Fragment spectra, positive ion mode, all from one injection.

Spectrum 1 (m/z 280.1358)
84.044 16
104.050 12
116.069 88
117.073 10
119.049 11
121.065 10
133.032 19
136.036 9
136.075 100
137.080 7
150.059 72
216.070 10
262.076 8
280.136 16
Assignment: Fragments with one fitting formula: 116.069 C5H10NO2+. Formula candidates: C15H22NO2S+ (score 0.24, explains 66%). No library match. Observed at 45 s.

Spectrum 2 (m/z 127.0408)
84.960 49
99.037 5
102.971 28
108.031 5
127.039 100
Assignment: Best ion formula, uncertain: C6H7O3+. This scan alone may not settle the call. Observed at 83 s.

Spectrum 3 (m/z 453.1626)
157.136 3
170.969 2
216.103 3
231.086 3
233.093 3
244.096 3
245.101 3
261.101 13
262.107 10
277.130 100 C13H17N4O3+
278.135 23
430.021 3
433.869 2
453.164 62 C19H25N4O9+ (precursor)
Assignment: C19H25N4O9+; most likely C19H24N4O9 as [M+H]+. No structure assigned. Likely class: Organooxygen compounds. Estimated probability 0.87. Observed at 46 s.

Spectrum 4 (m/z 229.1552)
86.097 78 C5H12N+
105.057 5
115.976 8
116.070 99 C5H10NO2+
117.076 12
142.966 5
163.939 9
169.051 6
169.940 6
181.943 7
182.922 6
187.037 11
206.103 6
229.155 100 C11H21N2O3+ (precursor)
Assignment: C11H21N2O3+; most likely C11H20N2O3 as [M+H]+. No structure assigned. This scan alone may not settle the call. Estimated probability 0.93. Observed at 49 s.
Ranked candidates for C11H20N2O3 [M+H]+: H-Ile-Pro-OH, CCC(C)C(N)C(=O)N1CCCC1C(=O)O 0.09; Leucylproline, CC(C)CC(N)C(=O)N1CCCC1C(=O)O 0.07; not listed 0.84

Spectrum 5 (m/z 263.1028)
91.053 17 C7H7+
120.078 8
130.064 23 C9H8N+
147.095 11
157.072 17
175.085 48
176.088 9
203.083 78 C11H11N2O2+ (loss of C2H4O2)
245.046 9
245.092 100 C13H13N2O3+ (loss of H2O)
246.097 42
249.020 9
261.144 9
263.105 63 C13H15N2O4+ (precursor)
Assignment: Tentatively O=C(O)CC1NC(=O)C(Cc2ccccc2)NC1=O or a related isomer (C13H14N2O4, [M+H]+). Estimated probability 0.61. Observed at 107 s.
Ranked candidates for C13H14N2O4 [M+H]+: O=C(O)CC1NC(=O)C(Cc2ccccc2)NC1=O 0.61; not listed 0.39

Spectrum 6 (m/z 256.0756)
83.059 2
85.078 2
92.049 11 C6H6N+
101.071 22 C4H9N2O+
103.088 3
108.045 16 C6H6NO+
120.056 2
156.011 100 C6H6NO2S+
157.013 7
158.009 2
173.038 3
214.066 10 C8H12N3O2S+ (loss of C2H2O)
256.075 58 C10H14N3O3S+ (precursor)
Assignment: C10H14N3O3S+; most likely C10H13N3O3S as [M+H]+. No structure assigned. Estimated probability 0.85. Observed at 41 s.
Ranked candidates for C10H13N3O3S [M+H]+: 4-amino-N-(5-oxopyrrolidin-3-yl)benzenesulfonamide, Nc1ccc(S(=O)(=O)NC2CNC(=O)C2)cc1 0.10; N'-(4-aminophenyl)sulfonyl-3-oxobutanimidamide, CC(=O)CC(N)=NS(=O)(=O)c1ccc(N)cc1 0.08; 4-amino-N-(5-methyl-2H-1,3-oxazol-3-yl)benzenesulfonamide, CC1=CN(NS(=O)(=O)c2ccc(N)cc2)CO1 0.04; not listed 0.78

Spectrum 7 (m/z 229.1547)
86.096 84 C5H12N+
99.086 9
116.037 7
116.070 87 C5H10NO2+
128.948 7
136.951 7
156.002 8
156.146 6
177.079 7
178.964 7
200.971 7
201.001 9
221.966 7
229.155 100 C11H21N2O3+ (precursor)
Assignment: C11H21N2O3+; most likely C11H20N2O3 as [M+H]+. No structure assigned. Estimated probability 0.84. Observed at 48 s.
Ranked candidates for C11H20N2O3 [M+H]+: H-Ile-Pro-OH, CCC(C)C(N)C(=O)N1CCCC1C(=O)O 0.14; Leucylproline, CC(C)CC(N)C(=O)N1CCCC1C(=O)O 0.11; not listed 0.75

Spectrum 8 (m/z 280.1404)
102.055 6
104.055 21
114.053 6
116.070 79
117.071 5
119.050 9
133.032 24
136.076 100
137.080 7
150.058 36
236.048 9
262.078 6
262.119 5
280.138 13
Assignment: Fragments with one fitting formula: 116.070 C5H10NO2+, 102.055 C4H8NO2+. Formula candidates: C12H26NO2S2+ (score 0.20, explains 75%). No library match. Observed at 43 s.

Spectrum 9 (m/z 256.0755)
83.061 1
85.073 2
92.050 13 C6H6N+
101.050 1
101.071 24 C4H9N2O+
102.073 1
103.087 3
108.045 12 C6H6NO+
156.012 100 C6H6NO2S+
157.014 7
158.012 3
173.036 2
214.063 10 C8H12N3O2S+ (loss of C2H2O)
256.075 53 C10H14N3O3S+ (precursor)
Assignment: C10H14N3O3S+; most likely C10H13N3O3S as [M+H]+. No structure assigned. Estimated probability 0.85. Observed at 38 s.
Ranked candidates for C10H13N3O3S [M+H]+: 4-amino-N-(5-oxopyrrolidin-3-yl)benzenesulfonamide, Nc1ccc(S(=O)(=O)NC2CNC(=O)C2)cc1 0.10; N'-(4-aminophenyl)sulfonyl-3-oxobutanimidamide, CC(=O)CC(N)=NS(=O)(=O)c1ccc(N)cc1 0.08; 4-amino-N-(5-methyl-2H-1,3-oxazol-3-yl)benzenesulfonamide, CC1=CN(NS(=O)(=O)c2ccc(N)cc2)CO1 0.04; not listed 0.78

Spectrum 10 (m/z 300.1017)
85.076 6 C4H9N2+
108.046 3
134.059 21 C8H8NO+
135.065 5
145.052 4
150.051 5 C3H8N3O4+
162.065 8
198.022 100 C8H8NO3S+
199.022 5
215.052 7
236.018 4
256.075 20 C10H14N3O3S+ (loss of C2H4O)
298.113 3
300.102 83 C12H18N3O4S+ (precursor)
Assignment: C12H18N3O4S+; most likely C12H17N3O4S as [M+H]+. No structure assigned. Likely class: Benzene and substituted derivatives. Estimated probability 0.82. Observed at 99 s.

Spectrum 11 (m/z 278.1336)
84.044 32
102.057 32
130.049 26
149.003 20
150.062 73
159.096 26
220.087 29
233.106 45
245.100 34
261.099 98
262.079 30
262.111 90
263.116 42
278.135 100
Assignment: Fragments with one fitting formula: 102.057 C4H8NO2+. No confident formula. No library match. Observed at 80 s.

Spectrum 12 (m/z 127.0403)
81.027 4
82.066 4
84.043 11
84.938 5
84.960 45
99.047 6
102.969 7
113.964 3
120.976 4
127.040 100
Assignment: Reads as inorganic or metal-containing ion. Estimated probability 0.80. Observed at 58 s.

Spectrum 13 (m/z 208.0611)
99.045 6 C5H7O2+
136.119 3
143.993 11
144.044 3
153.125 4
162.055 100 C9H8NO2+ (loss of CH2O2)
163.059 3
166.995 4
176.988 5
184.937 5
186.964 3
190.048 12
191.054 4
208.057 18
Assignment: C10H10NO4+; most likely C10H9NO4 as [M+H]+. No structure assigned. This scan alone may not settle the call. Estimated probability 0.92. Observed at 93 s.

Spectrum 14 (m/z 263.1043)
91.054 12 C7H7+
104.054 4
116.067 6
130.067 6 C9H8N+
147.091 6 C9H11N2+
175.056 4
175.088 31 C10H11N2O+ (loss of C3H4O3)
177.054 4 C10H9O3+ (loss of C3H6N2O)
203.081 19 C11H11N2O2+ (loss of C2H4O2)
221.091 4
245.093 100 C13H13N2O3+ (loss of H2O)
246.073 4
246.100 11
263.103 18 C13H15N2O4+ (precursor)
Assignment: Tentatively O=C(O)CC1NC(=O)C(Cc2ccccc2)NC1=O or a related isomer (C13H14N2O4, [M+H]+). Estimated probability 0.61. Observed at 109 s.
Ranked candidates for C13H14N2O4 [M+H]+: O=C(O)CC1NC(=O)C(Cc2ccccc2)NC1=O 0.61; not listed 0.39

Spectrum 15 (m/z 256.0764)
83.060 2
84.045 2
92.050 11 C6H6N+
101.070 24 C4H9N2O+
103.085 3
108.045 18 C6H6NO+
156.011 100 C6H6NO2S+
157.014 5
158.010 1
173.040 3
173.075 1
214.065 7 C8H12N3O2S+ (loss of C2H2O)
215.066 2
256.076 74 C10H14N3O3S+ (precursor)
Assignment: C10H14N3O3S+; most likely C10H13N3O3S as [M+H]+. No structure assigned. Likely class: Benzene and substituted derivatives. Estimated probability 0.85. Observed at 42 s.
Ranked candidates for C10H13N3O3S [M+H]+: 4-amino-N-(5-oxopyrrolidin-3-yl)benzenesulfonamide, Nc1ccc(S(=O)(=O)NC2CNC(=O)C2)cc1 0.10; N'-(4-aminophenyl)sulfonyl-3-oxobutanimidamide, CC(=O)CC(N)=NS(=O)(=O)c1ccc(N)cc1 0.08; 4-amino-N-(5-methyl-2H-1,3-oxazol-3-yl)benzenesulfonamide, CC1=CN(NS(=O)(=O)c2ccc(N)cc2)CO1 0.04; not listed 0.78

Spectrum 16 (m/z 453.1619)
232.097 3
233.106 4
261.100 7
262.104 19 C9H16N3O6+
277.129 100
278.134 17
279.125 5
284.172 6
379.162 3
395.955 3
418.314 3
433.062 4
451.170 3
453.161 49 C19H25N4O9+ (precursor)
Assignment: C19H25N4O9+; most likely C19H24N4O9 as [M+H]+. No structure assigned. Estimated probability 0.86. Observed at 45 s.

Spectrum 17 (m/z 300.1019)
134.060 35 C8H8NO+
135.065 4
150.057 5 C8H8NO2+
150.156 4
156.015 13
158.064 5 C7H12NOS+
162.068 12
198.022 95 C8H8NO3S+
215.049 8 C8H11N2O3S+ (loss of C4H7NO)
236.048 5 C10H10N3O2S+ (loss of C2H8O2)
248.934 4
256.073 17
282.025 4
300.104 100 C12H18N3O4S+ (precursor)
Assignment: C12H18N3O4S+; most likely C12H17N3O4S as [M+H]+. No structure assigned. Likely class: Benzene and substituted derivatives. Estimated probability 0.81. Observed at 98 s.

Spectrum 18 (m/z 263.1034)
91.053 18
92.059 8
116.074 10
157.077 12 C10H9N2+
175.089 32 C10H11N2O+ (loss of C3H4O3)
176.090 11
203.086 26
204.090 9
206.928 8
214.080 9
245.033 8
245.094 100 C13H13N2O3+ (loss of H2O)
246.090 13
263.103 34 C13H15N2O4+ (precursor)
Assignment: Best ion formula, uncertain: C13H15N2O4+. Estimated probability 0.57. Observed at 107 s.

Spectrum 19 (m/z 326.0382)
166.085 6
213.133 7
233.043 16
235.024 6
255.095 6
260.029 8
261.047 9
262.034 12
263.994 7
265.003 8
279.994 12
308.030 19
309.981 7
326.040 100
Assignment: Best ion formula, uncertain: C11H12N5O3S2+. This scan alone may not settle the call. Observed at 92 s.

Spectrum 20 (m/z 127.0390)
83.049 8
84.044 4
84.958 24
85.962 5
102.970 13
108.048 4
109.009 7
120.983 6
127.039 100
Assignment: Ion formula C6H7O3+; adduct and structure open. This scan alone may not settle the call. Observed at 106 s.

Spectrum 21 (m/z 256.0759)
85.076 1
92.049 9 C6H6N+
101.071 15 C4H9N2O+
102.072 2
103.086 2
108.044 14 C6H6NO+
156.012 100 C6H6NO2S+
157.014 5
158.009 3
173.036 3
214.066 5 C8H12N3O2S+ (loss of C2H2O)
256.075 58 C10H14N3O3S+ (precursor)
Assignment: C10H14N3O3S+; most likely C10H13N3O3S as [M+H]+. No structure assigned. Estimated probability 0.85. Observed at 42 s.
Ranked candidates for C10H13N3O3S [M+H]+: 4-amino-N-(5-oxopyrrolidin-3-yl)benzenesulfonamide, Nc1ccc(S(=O)(=O)NC2CNC(=O)C2)cc1 0.10; N'-(4-aminophenyl)sulfonyl-3-oxobutanimidamide, CC(=O)CC(N)=NS(=O)(=O)c1ccc(N)cc1 0.08; 4-amino-N-(5-methyl-2H-1,3-oxazol-3-yl)benzenesulfonamide, CC1=CN(NS(=O)(=O)c2ccc(N)cc2)CO1 0.04; not listed 0.78

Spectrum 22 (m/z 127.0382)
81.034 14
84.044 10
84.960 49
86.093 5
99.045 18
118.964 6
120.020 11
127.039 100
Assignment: Best ion formula, uncertain: C6H7O3+. This scan alone may not settle the call. Observed at 46 s.

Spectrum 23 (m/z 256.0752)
83.061 2
85.078 2
92.049 9 C6H6N+
101.071 20 C4H9N2O+
103.087 8 C4H11N2O+
108.044 10 C6H6NO+
109.047 1
110.062 2
156.012 100 C6H6NO2S+
157.015 7
158.008 3
173.039 3
214.067 8
256.074 59 C10H14N3O3S+ (precursor)
Assignment: C10H14N3O3S+; most likely C10H13N3O3S as [M+H]+. No structure assigned. Estimated probability 0.85. Observed at 39 s.
Ranked candidates for C10H13N3O3S [M+H]+: 4-amino-N-(5-oxopyrrolidin-3-yl)benzenesulfonamide, Nc1ccc(S(=O)(=O)NC2CNC(=O)C2)cc1 0.10; N'-(4-aminophenyl)sulfonyl-3-oxobutanimidamide, CC(=O)CC(N)=NS(=O)(=O)c1ccc(N)cc1 0.08; 4-amino-N-(5-methyl-2H-1,3-oxazol-3-yl)benzenesulfonamide, CC1=CN(NS(=O)(=O)c2ccc(N)cc2)CO1 0.04; not listed 0.78

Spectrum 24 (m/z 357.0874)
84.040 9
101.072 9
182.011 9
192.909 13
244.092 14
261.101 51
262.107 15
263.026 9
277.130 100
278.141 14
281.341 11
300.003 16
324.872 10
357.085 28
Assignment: Precursor loses SO3 to 277.130. Fragments with one fitting formula: 101.072 C4H9N2O+. No confident formula. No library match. Observed at 61 s.

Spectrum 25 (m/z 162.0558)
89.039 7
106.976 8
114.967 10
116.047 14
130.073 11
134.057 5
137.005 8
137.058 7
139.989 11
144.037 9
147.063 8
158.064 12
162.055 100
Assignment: Ion formula C9H8NO2+; adduct and structure open. This scan alone may not settle the call. Observed at 94 s.

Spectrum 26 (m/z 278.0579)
84.044 14 C4H6NO+
104.052 19 C4H10NS+
116.070 9 C5H10NO2+
130.051 12 C5H8NO3+
131.017 9 C5H7O2S+
133.033 27 C5H9O2S+
136.077 31 C8H10NO+
137.079 9
150.039 11 C8H8NS+
150.058 83
216.065 11 C10H11NNaO3+ (loss of H2N2S)
236.050 22
261.028 54
278.057 100 C10H13N3NaO3S+ (precursor)
Assignment: C10H13N3NaO3S+; most likely C10H13N3O3S as [M+Na]+. No structure assigned. Likely class: Benzene and substituted derivatives. Another ion of the same compound would help confirm this. Estimated probability 0.79. Observed at 38 s.

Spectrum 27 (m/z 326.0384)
86.096 7
233.037 11
246.047 14
251.998 15
255.039 6 C9H11N4OS2+ (loss of C2HNO2)
259.140 6
261.030 11
267.018 6
275.152 5
279.068 7
280.000 16 C9H6N5O2S2+ (loss of C2H6O)
295.021 17
308.028 36 C11H10N5O2S2+ (loss of H2O)
326.038 100 C11H12N5O3S2+ (precursor)
Assignment: [M+H]+ of C11H11N5O3S2; best candidate, uncertain: Urothion, CSc1c(C(O)CO)sc2nc3nc(N)[nH]c(=O)c3nc12. Estimated probability 0.68. Observed at 92 s.
Ranked candidates for C11H11N5O3S2 [M+H]+: Urothion, CSc1c(C(O)CO)sc2nc3nc(N)[nH]c(=O)c3nc12 0.68; not listed 0.32

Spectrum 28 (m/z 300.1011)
108.046 9 C6H6NO+
134.060 46 C8H8NO+
150.056 7 C8H8NO2+
156.007 8
162.067 16 C8H8N3O+
190.018 6 C6H8NO4S+
198.022 98 C8H8NO3S+
200.022 7
229.150 7
236.047 8
249.076 8
268.871 6
282.023 8
300.102 100 C12H18N3O4S+ (precursor)
Assignment: C12H18N3O4S+; most likely C12H17N3O4S as [M+H]+. No structure assigned. Estimated probability 0.80. Observed at 97 s.

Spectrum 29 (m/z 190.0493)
136.028 5
136.929 7
139.981 3
144.043 3 C9H6NO+ (loss of CH2O2)
146.049 4
152.042 5
162.055 71 C9H8NO2+ (loss of CO)
163.057 4
163.082 6
167.027 8
167.981 7
168.983 5
177.062 6
190.049 100 C10H8NO3+ (precursor)
Assignment: [M+H]+ of C10H7NO3; best candidate, uncertain: Kynurenic acid, O=C(O)c1cc(=O)c2ccccc2[nH]1. This scan alone may not settle the call. Estimated probability 0.53. Observed at 83 s.
Ranked candidates for C10H7NO3 [M+H]+: Kynurenic acid, O=C(O)c1cc(=O)c2ccccc2[nH]1 0.53; 8-hydroxy-2-quinolinecarboxylic acid, O=C(O)c1ccc2cccc(O)c2n1 0.10; not listed 0.37

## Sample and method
Organism or sample type: Homo sapiens
MS platform: impact
Time: day 2
Method: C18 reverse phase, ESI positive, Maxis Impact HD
Material: feces
Extract: ethanol-water (9:1)
Clinical group: healthy
Dataset: Malawi Legume Study
